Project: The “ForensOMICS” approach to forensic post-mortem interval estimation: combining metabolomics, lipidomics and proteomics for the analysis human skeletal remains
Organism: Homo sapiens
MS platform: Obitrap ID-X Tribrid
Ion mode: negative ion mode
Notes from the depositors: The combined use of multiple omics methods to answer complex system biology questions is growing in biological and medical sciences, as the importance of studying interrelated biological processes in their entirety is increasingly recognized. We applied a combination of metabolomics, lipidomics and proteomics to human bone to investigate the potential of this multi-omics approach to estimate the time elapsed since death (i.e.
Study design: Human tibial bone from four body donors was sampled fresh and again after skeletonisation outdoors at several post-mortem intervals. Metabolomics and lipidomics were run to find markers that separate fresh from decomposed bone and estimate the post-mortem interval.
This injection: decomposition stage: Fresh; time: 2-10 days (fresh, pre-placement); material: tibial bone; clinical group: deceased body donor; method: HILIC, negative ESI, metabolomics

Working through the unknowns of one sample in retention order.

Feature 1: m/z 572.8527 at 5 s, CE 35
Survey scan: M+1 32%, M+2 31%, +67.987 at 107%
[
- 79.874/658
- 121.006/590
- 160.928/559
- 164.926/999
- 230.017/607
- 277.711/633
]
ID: Likely inorganic or metal-containing ion. (p = 0.65)

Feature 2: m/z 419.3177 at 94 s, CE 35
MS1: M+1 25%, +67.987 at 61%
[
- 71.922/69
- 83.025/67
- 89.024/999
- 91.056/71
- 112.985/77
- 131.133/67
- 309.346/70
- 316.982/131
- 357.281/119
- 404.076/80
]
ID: Candidate ion formulas, none certain: C26H43O4- (score 0.60, explains 45%). The first would be C26H44O4 as [M-H]-. Assuming C26H43O4-: main product ions: 357.281 C24H37O2-, 91.056 C7H7-, 89.024 C3H5O3-. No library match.

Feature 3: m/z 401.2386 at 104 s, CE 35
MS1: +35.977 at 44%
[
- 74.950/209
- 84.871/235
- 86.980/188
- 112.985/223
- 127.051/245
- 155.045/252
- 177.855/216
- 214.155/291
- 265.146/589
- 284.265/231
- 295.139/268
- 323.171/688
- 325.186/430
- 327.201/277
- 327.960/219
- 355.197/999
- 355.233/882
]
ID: Mass differences fit CH2O2 to 355.233, C2H6O to 355.197. No confident formula. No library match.

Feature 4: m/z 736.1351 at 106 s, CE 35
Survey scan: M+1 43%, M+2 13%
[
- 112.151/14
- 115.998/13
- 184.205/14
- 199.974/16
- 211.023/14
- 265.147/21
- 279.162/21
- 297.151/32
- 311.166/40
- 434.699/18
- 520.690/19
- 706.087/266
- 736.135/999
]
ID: Candidate ion formulas, none certain: C42H27NO10P- (score 0.23, explains 81%). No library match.

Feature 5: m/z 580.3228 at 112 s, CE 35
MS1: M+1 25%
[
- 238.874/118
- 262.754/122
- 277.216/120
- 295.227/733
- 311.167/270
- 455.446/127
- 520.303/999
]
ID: Mass differences fit C2H4O2 to 520.303. Assigned ions: 520.303 C25H47NO8P-, 295.227 C18H31O3-, 277.216 C18H29O2-. Tentatively the lipid LPC 18:2;O (C26H50NO8P, [M+HCOO]-). (p = 0.78)

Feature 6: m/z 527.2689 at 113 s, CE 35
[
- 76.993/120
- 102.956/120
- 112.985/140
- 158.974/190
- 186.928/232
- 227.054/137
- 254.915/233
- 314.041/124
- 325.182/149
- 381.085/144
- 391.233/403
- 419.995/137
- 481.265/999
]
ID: Mass differences fit CH2O2 to 481.265. Ion formula C23H43O13-; adduct and structure open. This scan alone may not settle the call. (p = 0.96)

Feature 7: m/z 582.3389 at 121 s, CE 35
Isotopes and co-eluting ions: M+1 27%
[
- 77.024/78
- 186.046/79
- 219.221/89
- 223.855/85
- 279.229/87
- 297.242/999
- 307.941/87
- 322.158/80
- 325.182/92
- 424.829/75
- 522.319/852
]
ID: Mass differences fit C2H4O2 to 522.319. Best ion formula, uncertain: C27H53NO10P-. This ion alone may not settle the call. (p = 0.59)

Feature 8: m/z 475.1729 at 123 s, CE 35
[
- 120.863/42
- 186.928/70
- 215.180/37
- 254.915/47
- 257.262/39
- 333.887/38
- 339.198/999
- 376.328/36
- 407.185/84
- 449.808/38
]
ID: Candidate ion formulas, none certain: C21H32O10P- (score 0.41, explains 59%). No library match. The spectrum may be mixed.

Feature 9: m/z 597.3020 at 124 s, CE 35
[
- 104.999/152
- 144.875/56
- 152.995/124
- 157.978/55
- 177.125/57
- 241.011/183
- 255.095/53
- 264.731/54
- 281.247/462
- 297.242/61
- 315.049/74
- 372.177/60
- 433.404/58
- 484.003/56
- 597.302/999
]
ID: Main product ions: 281.247 C18H33O2-, 241.011 C6H10O8P-. Probably LPI 18:1, C27H51O12P, as [M-H]-. (p = 0.74) The spectrum may be mixed.

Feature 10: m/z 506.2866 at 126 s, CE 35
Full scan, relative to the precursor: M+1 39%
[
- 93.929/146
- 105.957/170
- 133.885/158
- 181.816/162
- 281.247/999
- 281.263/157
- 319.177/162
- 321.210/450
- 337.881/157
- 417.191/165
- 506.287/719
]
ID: Candidate ion formulas, none certain: C26H40N3O7- (score 0.09, explains 51%). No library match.

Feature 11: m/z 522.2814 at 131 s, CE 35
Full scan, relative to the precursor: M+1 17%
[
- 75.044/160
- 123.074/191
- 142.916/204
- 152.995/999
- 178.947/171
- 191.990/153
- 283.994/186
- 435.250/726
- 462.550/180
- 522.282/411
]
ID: Fragment formulas: 435.250 C21H40O7P-, 191.990 CH7NO8P-, 152.995 C3H6O5P-, 75.044 C3H7O2-. Probably LPS 18:1, C24H46NO9P, as [M-H]-. (p = 0.75)

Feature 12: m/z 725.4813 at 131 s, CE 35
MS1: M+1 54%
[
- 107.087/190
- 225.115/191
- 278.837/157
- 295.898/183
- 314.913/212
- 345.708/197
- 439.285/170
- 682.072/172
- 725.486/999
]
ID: Best ion formula, uncertain: C38H68F3O9-. This ion alone may not settle the call.

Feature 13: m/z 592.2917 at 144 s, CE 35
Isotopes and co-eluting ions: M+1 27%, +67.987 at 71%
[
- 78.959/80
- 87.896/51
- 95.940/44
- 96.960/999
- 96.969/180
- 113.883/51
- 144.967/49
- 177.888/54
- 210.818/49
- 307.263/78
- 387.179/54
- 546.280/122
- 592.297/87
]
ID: Best ion formula, uncertain: C25H48NNaO11P-. This ion alone may not settle the call. Some main peaks are unassigned, so the spectrum may be mixed.

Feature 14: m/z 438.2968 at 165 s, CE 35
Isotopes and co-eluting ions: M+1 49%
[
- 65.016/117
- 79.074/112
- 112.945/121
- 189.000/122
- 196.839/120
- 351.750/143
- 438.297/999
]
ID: Best ion formula, uncertain: C26H41NNaO3-. This ion alone may not settle the call.

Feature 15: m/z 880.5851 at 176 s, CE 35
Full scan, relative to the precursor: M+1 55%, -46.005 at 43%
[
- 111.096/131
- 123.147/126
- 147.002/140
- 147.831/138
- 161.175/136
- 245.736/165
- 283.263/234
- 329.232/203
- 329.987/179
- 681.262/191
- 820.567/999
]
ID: Mass differences fit C2H4O2 to 820.567. No confident formula. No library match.

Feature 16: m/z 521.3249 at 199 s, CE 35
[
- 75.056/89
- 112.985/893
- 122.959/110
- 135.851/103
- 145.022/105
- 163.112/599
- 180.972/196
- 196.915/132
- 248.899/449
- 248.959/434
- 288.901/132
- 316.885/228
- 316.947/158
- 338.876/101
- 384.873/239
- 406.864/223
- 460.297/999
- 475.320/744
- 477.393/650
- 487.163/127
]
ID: Mass differences fit CH2O2 to 475.320. No confident formula. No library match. The spectrum may be mixed.
